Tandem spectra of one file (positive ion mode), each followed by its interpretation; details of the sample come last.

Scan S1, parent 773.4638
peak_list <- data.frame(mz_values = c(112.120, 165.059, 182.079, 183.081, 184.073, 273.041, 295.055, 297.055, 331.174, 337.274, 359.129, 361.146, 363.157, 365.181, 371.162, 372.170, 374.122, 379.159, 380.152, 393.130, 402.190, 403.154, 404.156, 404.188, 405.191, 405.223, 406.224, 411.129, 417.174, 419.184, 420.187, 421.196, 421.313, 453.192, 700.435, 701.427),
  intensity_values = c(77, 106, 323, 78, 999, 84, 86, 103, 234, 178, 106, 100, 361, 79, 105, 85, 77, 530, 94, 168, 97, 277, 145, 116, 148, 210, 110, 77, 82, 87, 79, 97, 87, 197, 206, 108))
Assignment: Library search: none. No confident formula. tR 7.8 min.

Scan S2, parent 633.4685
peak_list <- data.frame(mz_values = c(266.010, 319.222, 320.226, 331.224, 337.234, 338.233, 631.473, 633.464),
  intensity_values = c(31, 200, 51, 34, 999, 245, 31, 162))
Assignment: Ion formula probably C36H66NaO7+. tR 8.0 min.
Ranked candidates for C36H66O7 [M+Na]+: CCCCCC=CCC(O)C(O)CCCCCCCC(=O)OC(CCCCCCCC(=O)O)C(O)CC=CCCCCC (in silico) 6% | CCCCCC=CCC(O)C(O)CCCCCCCC(=O)OC(CC=CCCCCC)C(O)CCCCCCCC(=O)O (in silico) 3% | CCCCCCC(O)CC=CCCCCCCC(O)C(=O)OC(CCCCCCC=CCC(O)CCCCCC)C(=O)O (in silico) 3% | something else 88%
Annotated peaks: 319.222: C18H32NaO3+ | 337.234: C18H34NaO4+ | 633.464: C36H66NaO7+ precursor

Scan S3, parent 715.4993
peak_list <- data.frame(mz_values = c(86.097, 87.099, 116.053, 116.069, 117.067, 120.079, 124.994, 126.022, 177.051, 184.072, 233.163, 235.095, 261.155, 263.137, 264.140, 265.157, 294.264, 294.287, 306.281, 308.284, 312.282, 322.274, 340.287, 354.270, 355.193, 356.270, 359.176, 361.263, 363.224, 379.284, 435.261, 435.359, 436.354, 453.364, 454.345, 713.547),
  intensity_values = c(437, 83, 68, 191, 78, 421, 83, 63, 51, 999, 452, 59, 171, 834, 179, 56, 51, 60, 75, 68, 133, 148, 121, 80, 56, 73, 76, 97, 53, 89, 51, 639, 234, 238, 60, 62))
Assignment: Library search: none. No confident formula. Fragments with one fitting formula: 116.069 C5H10NO2+, 86.097 C5H12N+. tR 8.3 min.

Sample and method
Organism or sample type: Mus musculus
Instrument: maXis
Sample metadata: method: C18 reverse phase, ESI positive, maXis Impact HD; background: antibiotic treated (ampicillin, vancomycin, neomycin, metronidazole); extract: methanol-water (7:3); material: colon; health: healthy; treatment: gavage of Glycocholic acid
Data set: Antibiotic Mice All Tissue
Keywords: Antibiotics, Bile Acids, Mice tissue
MassIVE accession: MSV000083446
